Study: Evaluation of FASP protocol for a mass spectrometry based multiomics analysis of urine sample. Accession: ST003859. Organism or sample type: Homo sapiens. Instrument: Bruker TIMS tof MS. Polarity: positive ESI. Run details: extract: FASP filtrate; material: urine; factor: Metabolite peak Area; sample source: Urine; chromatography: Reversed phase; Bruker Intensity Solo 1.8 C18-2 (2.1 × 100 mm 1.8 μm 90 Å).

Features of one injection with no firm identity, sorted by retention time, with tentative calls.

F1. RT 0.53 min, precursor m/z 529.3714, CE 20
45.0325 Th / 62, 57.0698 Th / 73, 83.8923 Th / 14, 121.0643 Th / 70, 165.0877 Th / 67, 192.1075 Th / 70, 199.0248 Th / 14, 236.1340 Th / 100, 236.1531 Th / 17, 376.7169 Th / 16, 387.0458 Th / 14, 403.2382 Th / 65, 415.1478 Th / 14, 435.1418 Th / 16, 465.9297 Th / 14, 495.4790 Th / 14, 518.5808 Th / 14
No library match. No confident formula. Low-mass fragments fit 57.0698 C4H9+, 45.0325 C2H5O+.

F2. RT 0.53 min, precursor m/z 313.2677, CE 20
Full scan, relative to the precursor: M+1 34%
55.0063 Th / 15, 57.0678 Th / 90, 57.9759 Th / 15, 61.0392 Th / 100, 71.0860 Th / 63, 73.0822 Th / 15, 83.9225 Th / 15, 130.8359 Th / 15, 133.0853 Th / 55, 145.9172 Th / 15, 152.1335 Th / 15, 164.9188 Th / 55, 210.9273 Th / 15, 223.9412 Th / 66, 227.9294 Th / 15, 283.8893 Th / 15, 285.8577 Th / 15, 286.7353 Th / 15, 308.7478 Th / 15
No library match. No confident formula. Low-mass fragments fit 71.0860 C5H11+, 57.0678 C4H9+.

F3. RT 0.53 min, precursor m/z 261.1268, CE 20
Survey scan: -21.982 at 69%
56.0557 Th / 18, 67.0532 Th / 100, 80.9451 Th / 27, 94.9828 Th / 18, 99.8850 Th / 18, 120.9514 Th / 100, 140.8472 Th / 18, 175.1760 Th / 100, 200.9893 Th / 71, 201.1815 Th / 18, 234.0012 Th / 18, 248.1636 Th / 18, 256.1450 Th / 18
Best ion formula, uncertain: C10H22NaO6+. This ion alone may not settle the call. Much of the strong signal is not assigned to this ion.

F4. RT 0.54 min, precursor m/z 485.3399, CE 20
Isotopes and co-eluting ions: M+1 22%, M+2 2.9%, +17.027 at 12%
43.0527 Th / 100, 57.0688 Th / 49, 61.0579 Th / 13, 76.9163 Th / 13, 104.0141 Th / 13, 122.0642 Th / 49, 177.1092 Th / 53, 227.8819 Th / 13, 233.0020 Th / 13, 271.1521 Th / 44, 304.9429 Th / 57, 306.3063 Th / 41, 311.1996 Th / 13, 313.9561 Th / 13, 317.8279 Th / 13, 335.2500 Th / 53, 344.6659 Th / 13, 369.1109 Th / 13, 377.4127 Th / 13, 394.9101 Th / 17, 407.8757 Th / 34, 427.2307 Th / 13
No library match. No confident formula. Low-mass fragments fit 57.0688 C4H9+, 43.0527 C3H7+.

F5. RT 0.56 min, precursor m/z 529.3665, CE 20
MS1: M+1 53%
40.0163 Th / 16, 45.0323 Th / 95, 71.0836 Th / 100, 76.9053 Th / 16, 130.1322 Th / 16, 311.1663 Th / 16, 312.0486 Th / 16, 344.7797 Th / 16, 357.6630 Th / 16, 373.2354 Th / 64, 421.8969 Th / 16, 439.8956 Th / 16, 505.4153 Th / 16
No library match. No confident formula. Low-mass fragments fit 130.1322 C6H16N3+, 71.0836 C5H11+, 45.0323 C2H5O+, 40.0163 C2H2N+.

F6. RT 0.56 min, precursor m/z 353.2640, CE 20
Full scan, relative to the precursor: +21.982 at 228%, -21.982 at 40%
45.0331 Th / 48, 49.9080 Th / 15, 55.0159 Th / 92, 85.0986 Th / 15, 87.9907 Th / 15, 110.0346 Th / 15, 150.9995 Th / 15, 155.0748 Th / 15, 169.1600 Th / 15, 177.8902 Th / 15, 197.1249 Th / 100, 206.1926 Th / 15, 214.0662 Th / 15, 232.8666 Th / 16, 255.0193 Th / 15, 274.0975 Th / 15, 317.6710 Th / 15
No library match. No confident formula. Low-mass fragments fit 55.0159 C3H3O+, 45.0331 C2H5O+.

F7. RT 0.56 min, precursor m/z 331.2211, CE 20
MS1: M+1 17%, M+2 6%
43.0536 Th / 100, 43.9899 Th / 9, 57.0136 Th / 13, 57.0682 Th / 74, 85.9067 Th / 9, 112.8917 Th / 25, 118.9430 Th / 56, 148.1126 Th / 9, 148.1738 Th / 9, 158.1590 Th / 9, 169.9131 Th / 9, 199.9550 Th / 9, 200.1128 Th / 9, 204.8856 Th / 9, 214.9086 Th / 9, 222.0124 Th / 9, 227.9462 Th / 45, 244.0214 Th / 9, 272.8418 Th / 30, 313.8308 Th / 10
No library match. No confident formula. Low-mass fragments fit 57.0682 C4H9+, 43.0536 C3H7+.

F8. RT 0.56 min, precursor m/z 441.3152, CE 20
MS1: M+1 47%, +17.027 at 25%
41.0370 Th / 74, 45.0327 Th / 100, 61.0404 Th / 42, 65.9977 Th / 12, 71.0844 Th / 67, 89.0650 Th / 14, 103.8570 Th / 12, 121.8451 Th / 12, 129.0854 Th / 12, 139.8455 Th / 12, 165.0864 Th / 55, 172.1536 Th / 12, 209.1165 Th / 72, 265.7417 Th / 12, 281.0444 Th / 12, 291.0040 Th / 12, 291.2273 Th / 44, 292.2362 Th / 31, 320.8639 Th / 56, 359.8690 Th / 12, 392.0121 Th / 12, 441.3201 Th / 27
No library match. No confident formula. Low-mass fragments fit 71.0844 C5H11+, 45.0327 C2H5O+, 41.0370 C3H5+.

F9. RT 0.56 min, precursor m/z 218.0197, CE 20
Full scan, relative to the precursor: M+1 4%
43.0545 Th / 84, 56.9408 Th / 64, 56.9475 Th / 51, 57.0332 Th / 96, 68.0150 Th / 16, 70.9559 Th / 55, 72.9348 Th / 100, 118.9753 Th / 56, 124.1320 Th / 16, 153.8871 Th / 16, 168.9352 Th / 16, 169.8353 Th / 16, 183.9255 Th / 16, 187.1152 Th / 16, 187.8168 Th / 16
Likely inorganic or metal-containing ion.

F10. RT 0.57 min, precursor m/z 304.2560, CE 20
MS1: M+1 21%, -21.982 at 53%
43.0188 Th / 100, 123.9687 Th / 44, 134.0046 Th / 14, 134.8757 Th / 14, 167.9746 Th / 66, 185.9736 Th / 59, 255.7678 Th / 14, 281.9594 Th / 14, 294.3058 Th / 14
Best ion formula, uncertain: C18H35NNaO+. This ion alone may not settle the call. Much of the strong signal is not assigned to this ion.

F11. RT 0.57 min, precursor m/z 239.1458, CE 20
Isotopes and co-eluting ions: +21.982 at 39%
45.0321 Th / 89 (C2H5O+), 45.0426 Th / 34, 56.9419 Th / 15, 59.0486 Th / 100 (C3H7O+), 60.0526 Th / 38, 101.9089 Th / 6, 120.9759 Th / 50, 160.9624 Th / 28, 203.0652 Th / 6, 217.8379 Th / 6
C10H23O6+; most likely C10H22O6 as [M+H]+. No structure assigned. Class: Organooxygen compounds. A better scan would help confirm this.
Ranked candidates for C10H22O6 [M+H]+: pentaethylene glycol, OCCOCCOCCOCCOCCO: 0.26; something else: 0.74

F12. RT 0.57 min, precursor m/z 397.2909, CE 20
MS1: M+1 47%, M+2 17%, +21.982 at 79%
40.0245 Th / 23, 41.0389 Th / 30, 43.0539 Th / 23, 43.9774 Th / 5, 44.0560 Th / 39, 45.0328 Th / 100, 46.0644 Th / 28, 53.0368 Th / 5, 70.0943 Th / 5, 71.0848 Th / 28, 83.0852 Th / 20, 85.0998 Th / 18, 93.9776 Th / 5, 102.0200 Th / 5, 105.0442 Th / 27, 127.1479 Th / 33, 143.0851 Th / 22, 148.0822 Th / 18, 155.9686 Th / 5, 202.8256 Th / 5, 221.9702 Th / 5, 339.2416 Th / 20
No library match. No confident formula. Low-mass fragments fit 127.1479 C9H19+, 85.0998 C6H13+, 83.0852 C6H11+, 71.0848 C5H11+, 46.0644 C2H8N+, 45.0328 C2H5O+, 43.0539 C3H7+, 41.0389 C3H5+.

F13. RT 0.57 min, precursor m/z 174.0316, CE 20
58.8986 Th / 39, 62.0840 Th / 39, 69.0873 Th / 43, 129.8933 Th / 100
Best ion formula, uncertain: C5H8N3O2S+. Much of the strong signal is not assigned to this ion.

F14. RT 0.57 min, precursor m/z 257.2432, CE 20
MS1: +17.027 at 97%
54.9585 Th / 8, 57.0698 Th / 100 (C4H9+), 178.9883 Th / 8
Best ion formula, uncertain: C16H33O2+. A better scan would help confirm this.

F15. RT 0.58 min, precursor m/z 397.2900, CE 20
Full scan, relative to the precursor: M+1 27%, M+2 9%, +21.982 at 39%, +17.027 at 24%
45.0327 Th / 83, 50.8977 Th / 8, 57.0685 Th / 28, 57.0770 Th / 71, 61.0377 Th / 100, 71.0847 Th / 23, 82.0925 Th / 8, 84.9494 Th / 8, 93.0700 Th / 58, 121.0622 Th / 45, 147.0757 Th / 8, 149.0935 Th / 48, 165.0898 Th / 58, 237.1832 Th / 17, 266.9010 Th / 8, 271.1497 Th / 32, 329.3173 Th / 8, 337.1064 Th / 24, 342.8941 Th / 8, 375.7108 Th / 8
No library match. No confident formula. Low-mass fragments fit 93.0700 C7H9+, 71.0847 C5H11+, 57.0685 C4H9+, 45.0327 C2H5O+.

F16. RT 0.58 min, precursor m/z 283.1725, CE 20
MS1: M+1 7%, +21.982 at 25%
43.0541 Th / 80 (C3H7+), 45.0342 Th / 48 (C2H5O+), 55.0533 Th / 100 (C4H7+), 67.0526 Th / 40 (C5H7+), 83.0849 Th / 36 (C6H11+), 102.0887 Th / 27, 128.1055 Th / 32, 147.9902 Th / 7, 149.9274 Th / 36, 157.9377 Th / 7, 179.1271 Th / 7 (C8H19O4+), 248.7929 Th / 7, 250.9445 Th / 7
C12H27O7+; most likely C12H26O7 as [M+H]+. No structure assigned. A better scan would help confirm this.
Ranked candidates for C12H26O7 [M+H]+: Hexaethylene glycol, OCCOCCOCCOCCOCCOCCO: 0.18; OCCOCC(CCO)(COCCO)COCCO: 0.08; something else: 0.74

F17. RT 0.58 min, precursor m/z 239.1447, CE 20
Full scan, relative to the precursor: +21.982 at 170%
45.0331 Th / 100 (C2H5O+), 46.0635 Th / 24, 47.0024 Th / 7, 76.9963 Th / 7, 161.1313 Th / 29, 218.8109 Th / 7
C10H23O6+; most likely C10H22O6 as [M+H]+. No structure assigned. Class: Organooxygen compounds. A better scan would help confirm this.
Ranked candidates for C10H22O6 [M+H]+: pentaethylene glycol, OCCOCCOCCOCCOCCO: 0.26; something else: 0.74

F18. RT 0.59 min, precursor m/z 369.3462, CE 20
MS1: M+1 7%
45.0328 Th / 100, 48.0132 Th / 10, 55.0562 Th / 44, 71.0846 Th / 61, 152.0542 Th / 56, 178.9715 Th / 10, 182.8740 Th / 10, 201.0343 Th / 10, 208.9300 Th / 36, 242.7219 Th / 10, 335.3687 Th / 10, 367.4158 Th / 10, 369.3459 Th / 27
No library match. No confident formula. Low-mass fragments fit 71.0846 C5H11+, 45.0328 C2H5O+.

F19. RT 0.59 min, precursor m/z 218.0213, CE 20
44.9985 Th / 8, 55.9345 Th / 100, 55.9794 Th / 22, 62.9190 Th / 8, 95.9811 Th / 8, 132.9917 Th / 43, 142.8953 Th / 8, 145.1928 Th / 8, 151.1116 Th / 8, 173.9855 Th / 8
Likely inorganic or metal-containing ion.

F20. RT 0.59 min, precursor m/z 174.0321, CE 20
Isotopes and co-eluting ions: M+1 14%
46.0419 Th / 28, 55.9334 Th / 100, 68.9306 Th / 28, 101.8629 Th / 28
Best ion formula, uncertain: C5H8N3O2S+. Much of the strong signal is not assigned to this ion.

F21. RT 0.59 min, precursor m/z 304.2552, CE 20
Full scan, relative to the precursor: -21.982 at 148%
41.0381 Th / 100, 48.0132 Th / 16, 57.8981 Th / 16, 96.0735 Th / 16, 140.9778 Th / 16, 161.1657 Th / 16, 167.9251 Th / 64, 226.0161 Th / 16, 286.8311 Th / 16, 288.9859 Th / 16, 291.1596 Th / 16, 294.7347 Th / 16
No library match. No confident formula. Low-mass fragments fit 41.0381 C3H5+.

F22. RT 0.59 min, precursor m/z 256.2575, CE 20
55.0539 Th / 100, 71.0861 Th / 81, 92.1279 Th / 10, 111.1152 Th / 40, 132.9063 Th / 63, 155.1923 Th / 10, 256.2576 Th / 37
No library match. No confident formula. Low-mass fragments fit 55.0539 C4H7+.
